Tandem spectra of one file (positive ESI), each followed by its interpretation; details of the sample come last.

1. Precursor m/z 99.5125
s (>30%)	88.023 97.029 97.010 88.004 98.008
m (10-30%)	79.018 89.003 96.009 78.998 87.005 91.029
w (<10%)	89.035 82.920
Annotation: Not annotated. RT 10.0 min.

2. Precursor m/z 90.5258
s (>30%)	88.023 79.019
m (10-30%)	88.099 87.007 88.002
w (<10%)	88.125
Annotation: No annotation. RT 10.0 min.

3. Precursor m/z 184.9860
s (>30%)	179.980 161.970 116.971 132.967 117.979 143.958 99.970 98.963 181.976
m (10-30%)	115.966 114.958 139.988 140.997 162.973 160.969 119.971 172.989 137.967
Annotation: Likely inorganic or metal-containing ion. Confidence 0.80. RT 10.0 min.

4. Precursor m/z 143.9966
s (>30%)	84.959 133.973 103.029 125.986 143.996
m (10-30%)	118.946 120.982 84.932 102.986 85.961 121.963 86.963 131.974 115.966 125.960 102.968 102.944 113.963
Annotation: Likely inorganic or metal-containing ion. This scan alone may not settle the call. Confidence 0.68. RT 10.0 min.

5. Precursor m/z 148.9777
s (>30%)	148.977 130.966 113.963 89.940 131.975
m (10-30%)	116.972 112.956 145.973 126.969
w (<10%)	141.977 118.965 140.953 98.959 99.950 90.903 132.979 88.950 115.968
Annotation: Likely inorganic or metal-containing ion. Confidence 0.80. RT 10.0 min.

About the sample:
Organism listed for the study: Homo sapiens
Instrument: maXis
Preparation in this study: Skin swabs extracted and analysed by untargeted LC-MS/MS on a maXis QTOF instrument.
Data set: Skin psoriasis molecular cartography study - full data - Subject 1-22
